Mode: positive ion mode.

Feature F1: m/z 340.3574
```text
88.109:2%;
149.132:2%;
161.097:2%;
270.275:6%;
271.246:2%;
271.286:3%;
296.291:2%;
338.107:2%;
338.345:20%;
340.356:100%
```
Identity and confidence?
Tentative composition C22H46NO+. A better scan would help confirm this. Retention time: 468 s.

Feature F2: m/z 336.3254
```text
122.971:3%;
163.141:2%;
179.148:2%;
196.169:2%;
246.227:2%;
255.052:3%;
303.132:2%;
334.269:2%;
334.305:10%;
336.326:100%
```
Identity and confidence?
Tentative composition C22H42NO+. A better scan would help confirm this. Retention time: 438 s.

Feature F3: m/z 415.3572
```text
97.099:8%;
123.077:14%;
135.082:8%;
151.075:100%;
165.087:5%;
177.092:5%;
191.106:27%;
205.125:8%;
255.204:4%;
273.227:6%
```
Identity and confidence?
Tentative composition C28H47O2+. A better scan would help confirm this. Retention time: 431 s.
Assigned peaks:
- 151.075 C9H11O2+
- 191.106 C12H15O2+
Candidates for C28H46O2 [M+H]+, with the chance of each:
- dehydro-gamma-tocopherol, Cc1c(O)cc2c(c1C)OC(C)(CCCC(C)CCCC(C)CCCC(C)C)C=C2 (0.10)
- CC(=CCCC1(C)CCc2cc(O)c(C)c(C)c2O1)CCCC(C)CCCC(C)C (0.06)
- CC(C)=CCCC(C)CCCC(C)CCCC1(C)CCc2cc(O)c(C)c(C)c2O1 (0.06)
- CC(=CCCC(C)CCCC1(C)CCc2c(C)c(O)cc(C)c2O1)CCCC(C)C (0.04)
- CC(=CCCC(C)CCCC1(C)CCc2cc(O)c(C)c(C)c2O1)CCCC(C)C (0.04)
- not listed (0.70)

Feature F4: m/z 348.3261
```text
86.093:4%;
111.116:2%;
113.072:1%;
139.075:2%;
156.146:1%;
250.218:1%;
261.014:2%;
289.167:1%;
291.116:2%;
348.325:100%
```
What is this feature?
Composition C23H42NO+; not identified further. A better scan would help confirm this. Retention time: 464 s.

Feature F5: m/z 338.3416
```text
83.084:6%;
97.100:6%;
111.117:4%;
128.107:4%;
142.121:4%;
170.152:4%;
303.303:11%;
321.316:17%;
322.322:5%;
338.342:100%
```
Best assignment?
Composition C22H44NO+; not identified further. Retention time: 471 s.
Assigned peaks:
- 83.084 C6H11+
- 97.100 C7H13+
- 111.117 C8H15+
- 128.107 C7H14NO+
- 142.121 C8H16NO+
- 170.152 C10H20NO+
- 303.303 C22H39+ (loss of H2O + NH3)
- 338.342 precursor

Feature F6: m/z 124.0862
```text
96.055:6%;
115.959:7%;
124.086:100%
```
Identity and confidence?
Tentative composition C6H10N3+. A better scan would help confirm this. Retention time: 460 s.

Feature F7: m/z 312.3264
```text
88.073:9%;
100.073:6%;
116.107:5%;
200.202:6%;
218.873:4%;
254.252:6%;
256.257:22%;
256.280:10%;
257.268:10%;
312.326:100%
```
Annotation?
Composition C20H42NO+; not identified further. A better scan would help confirm this. Retention time: 441 s.

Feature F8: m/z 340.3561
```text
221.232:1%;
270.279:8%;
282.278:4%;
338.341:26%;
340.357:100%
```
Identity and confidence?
Tentative composition C22H46NO+. Retention time: 469 s.

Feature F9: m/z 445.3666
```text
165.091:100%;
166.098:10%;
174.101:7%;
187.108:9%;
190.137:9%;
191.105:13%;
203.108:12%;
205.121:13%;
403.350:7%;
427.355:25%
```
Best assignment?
Tentative composition C29H49O3+. Retention time: 454 s.
Assigned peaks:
- 165.091 C10H13O2+
- 191.105 C12H15O2+
- 205.121 C13H17O2+
- 427.355 C29H47O2+ (loss of H2O)

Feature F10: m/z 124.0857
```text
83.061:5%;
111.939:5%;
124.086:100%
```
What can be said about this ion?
Composition C6H10N3+; not identified further. A better scan would help confirm this. Retention time: 477 s.

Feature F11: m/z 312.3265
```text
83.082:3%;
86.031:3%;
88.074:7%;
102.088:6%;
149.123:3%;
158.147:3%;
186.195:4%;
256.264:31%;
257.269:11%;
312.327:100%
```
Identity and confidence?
Precursor loses C4H8 to 256.264. By mass alone: 88.074 C4H10NO+. No formula scored well. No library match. Retention time: 441 s.

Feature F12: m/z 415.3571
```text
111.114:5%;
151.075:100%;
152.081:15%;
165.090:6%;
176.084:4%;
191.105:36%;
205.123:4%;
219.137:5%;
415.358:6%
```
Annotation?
Tentative composition C28H47O2+. A better scan would help confirm this. Retention time: 430 s.
Assigned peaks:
- 151.075 C9H11O2+
- 165.090 C10H13O2+
- 191.105 C12H15O2+
- 205.123 C13H17O2+
- 219.137 C14H19O2+
- 415.358 precursor
Candidates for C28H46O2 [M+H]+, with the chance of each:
- dehydro-gamma-tocopherol, Cc1c(O)cc2c(c1C)OC(C)(CCCC(C)CCCC(C)CCCC(C)C)C=C2 (0.10)
- CC(=CCCC1(C)CCc2cc(O)c(C)c(C)c2O1)CCCC(C)CCCC(C)C (0.06)
- CC(C)=CCCC(C)CCCC(C)CCCC1(C)CCc2cc(O)c(C)c(C)c2O1 (0.06)
- CC(=CCCC(C)CCCC1(C)CCc2c(C)c(O)cc(C)c2O1)CCCC(C)C (0.04)
- CC(=CCCC(C)CCCC1(C)CCc2cc(O)c(C)c(C)c2O1)CCCC(C)C (0.04)
- not listed (0.70)

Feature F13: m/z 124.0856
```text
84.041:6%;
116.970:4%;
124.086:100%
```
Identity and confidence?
Tentative composition C6H10N3+. A better scan would help confirm this. Retention time: 475 s.

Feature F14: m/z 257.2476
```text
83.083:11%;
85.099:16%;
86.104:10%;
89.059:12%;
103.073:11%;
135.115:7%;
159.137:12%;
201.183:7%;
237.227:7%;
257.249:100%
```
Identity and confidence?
Precursor loses C4H8 to 201.183. By mass alone: 89.059 C4H9O2+. No formula scored well. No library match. Retention time: 413 s.

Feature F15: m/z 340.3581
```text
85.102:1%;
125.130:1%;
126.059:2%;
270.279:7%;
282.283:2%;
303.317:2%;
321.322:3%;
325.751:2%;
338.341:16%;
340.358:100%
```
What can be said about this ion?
Tentative composition C22H46NO+. Retention time: 469 s.

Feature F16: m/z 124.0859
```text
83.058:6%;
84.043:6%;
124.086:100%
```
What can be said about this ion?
Composition C6H10N3+; not identified further. A better scan would help confirm this. Retention time: 460 s.

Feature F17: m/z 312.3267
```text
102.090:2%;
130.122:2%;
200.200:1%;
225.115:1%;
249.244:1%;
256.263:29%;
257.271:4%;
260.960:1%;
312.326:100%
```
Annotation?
[M+H]+ of C20H41NO; a weak lead is N-ethyloctadecanamide, CCCCCCCCCCCCCCCCCC(=O)NCC or something close to it. Retention time: 440 s.
Assigned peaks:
- 102.090 C5H12NO+
- 130.122 C7H16NO+
- 200.200 C12H26NO+
- 256.263 C16H34NO+ (loss of C4H8)
- 312.326 precursor

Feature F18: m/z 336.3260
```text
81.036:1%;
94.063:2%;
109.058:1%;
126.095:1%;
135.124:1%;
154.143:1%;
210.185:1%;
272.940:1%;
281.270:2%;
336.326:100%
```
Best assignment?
Tentative composition C22H42NO+. A better scan would help confirm this. Retention time: 457 s.

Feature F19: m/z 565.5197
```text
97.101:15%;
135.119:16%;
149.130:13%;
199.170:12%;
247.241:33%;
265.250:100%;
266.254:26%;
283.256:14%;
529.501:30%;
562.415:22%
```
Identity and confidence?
Composition C36H69O4+; not identified further. A better scan would help confirm this. Retention time: 421 s.
Assigned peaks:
- 97.101 C7H13+
- 149.130 C11H17+
- 247.241 C18H31+
- 265.250 C18H33O+

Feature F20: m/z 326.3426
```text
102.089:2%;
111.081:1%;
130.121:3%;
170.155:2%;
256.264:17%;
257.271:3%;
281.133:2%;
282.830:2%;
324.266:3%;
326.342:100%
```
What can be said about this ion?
[M+H]+ of C21H43NO; a weak lead is amylamine-C16:0, CCCCCCCCCCCCCCCC(=O)NCCCCC or something close to it. Retention time: 451 s.
Assigned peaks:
- 111.081 C7H11O+
- 130.121 C7H16NO+
- 256.264 C16H34NO+ (loss of C5H10)
- 326.342 precursor
Candidates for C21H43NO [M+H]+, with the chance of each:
- amylamine-C16:0, CCCCCCCCCCCCCCCC(=O)NCCCCC (0.13)
- not listed (0.87)

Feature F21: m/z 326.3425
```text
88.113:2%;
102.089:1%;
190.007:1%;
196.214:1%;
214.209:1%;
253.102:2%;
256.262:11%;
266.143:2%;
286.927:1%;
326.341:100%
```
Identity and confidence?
C21H44NO+; most likely C21H43NO as [M+H]+. No structure assigned. Retention time: 451 s.
Assigned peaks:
- 256.262 C16H34NO+ (loss of C5H10)
- 326.341 precursor
Candidates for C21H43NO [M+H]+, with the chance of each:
- N-(3-methylbutyl)hexadecanamide, CCCCCCCCCCCCCCCC(=O)NCCC(C)C (0.17)
- amylamine-C16:0, CCCCCCCCCCCCCCCC(=O)NCCCCC (0.09)
- N-pentan-3-ylhexadecanamide, CCCCCCCCCCCCCCCC(=O)NC(CC)CC (0.05)
- not listed (0.69)

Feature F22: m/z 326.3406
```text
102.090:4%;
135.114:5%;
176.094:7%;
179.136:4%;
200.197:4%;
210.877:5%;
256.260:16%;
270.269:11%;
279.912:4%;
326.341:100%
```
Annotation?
C21H44NO+; most likely C21H43NO as [M+H]+. No structure assigned. Retention time: 452 s.

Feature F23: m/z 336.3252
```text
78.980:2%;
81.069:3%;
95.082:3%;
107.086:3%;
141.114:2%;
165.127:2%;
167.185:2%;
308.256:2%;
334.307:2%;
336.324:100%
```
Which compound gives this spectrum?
Tentative composition C22H42NO+. A better scan would help confirm this. Retention time: 437 s.

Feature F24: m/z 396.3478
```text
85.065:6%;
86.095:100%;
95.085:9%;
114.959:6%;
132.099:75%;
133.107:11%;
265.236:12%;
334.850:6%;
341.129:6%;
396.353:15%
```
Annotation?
C24H46NO3+; most likely C24H45NO3 as [M+H]+. No structure assigned. A better scan would help confirm this. Retention time: 419 s.
Assigned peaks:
- 85.065 C5H9O+
- 86.095 C5H12N+
- 95.085 C7H11+

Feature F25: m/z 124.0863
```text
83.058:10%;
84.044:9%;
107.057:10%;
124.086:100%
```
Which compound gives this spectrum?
Composition C6H10N3+; not identified further. A better scan would help confirm this. Retention time: 442 s.

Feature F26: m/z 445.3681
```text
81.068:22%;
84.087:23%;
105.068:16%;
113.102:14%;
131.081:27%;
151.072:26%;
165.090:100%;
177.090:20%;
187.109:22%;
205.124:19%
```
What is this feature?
Tentative composition C29H49O3+. Retention time: 413 s.

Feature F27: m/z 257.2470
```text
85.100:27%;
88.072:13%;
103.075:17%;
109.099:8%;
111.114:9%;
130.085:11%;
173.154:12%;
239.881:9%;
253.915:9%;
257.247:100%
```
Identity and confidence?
Composition C16H33O2+; not identified further. Retention time: 414 s.

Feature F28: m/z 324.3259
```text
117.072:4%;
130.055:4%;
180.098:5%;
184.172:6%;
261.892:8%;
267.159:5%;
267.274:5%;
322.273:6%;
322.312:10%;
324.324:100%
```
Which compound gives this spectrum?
Tentative composition C21H42NO+. A better scan would help confirm this. Retention time: 432 s.

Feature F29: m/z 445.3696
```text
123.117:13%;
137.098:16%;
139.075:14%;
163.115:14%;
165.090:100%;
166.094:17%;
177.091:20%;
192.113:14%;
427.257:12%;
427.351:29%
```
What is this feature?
Tentative composition C29H49O3+. Retention time: 457 s.
Assigned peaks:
- 123.117 C9H15+
- 139.075 C8H11O2+
- 165.090 C10H13O2+
- 177.091 C11H13O2+
- 427.351 C29H47O2+ (loss of H2O)

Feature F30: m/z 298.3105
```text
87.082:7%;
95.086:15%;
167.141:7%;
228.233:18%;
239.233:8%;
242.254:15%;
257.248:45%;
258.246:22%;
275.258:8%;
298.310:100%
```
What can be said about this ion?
Tentative composition C19H40NO+. Retention time: 413 s.

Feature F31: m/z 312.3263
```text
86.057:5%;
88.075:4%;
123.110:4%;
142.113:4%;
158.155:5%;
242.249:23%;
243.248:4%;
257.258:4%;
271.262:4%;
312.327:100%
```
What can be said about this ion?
By mass alone: 88.075 C4H10NO+. No formula scored well. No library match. Retention time: 435 s.

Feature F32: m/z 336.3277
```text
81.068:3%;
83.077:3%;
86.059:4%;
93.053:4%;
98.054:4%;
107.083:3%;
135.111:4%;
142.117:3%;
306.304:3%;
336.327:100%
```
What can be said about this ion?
Composition C22H42NO+; not identified further. A better scan would help confirm this. Retention time: 456 s.

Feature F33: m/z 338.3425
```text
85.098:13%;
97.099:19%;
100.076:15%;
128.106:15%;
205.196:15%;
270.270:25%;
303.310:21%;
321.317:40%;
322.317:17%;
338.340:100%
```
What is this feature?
Tentative composition C22H44NO+. Retention time: 470 s.

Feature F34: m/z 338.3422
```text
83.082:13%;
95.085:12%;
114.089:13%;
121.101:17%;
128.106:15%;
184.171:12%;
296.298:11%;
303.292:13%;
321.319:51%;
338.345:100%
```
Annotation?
By mass alone: 121.101 C9H13+, 95.085 C7H11+. No formula scored well. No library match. Retention time: 473 s.

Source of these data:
Source: Homo sapiens
MS platform: maXis
Clinical group: liver cirrhosis
Material: feces
Extract: methanol-water (1:1)
Method: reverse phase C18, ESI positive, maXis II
Project: twin study
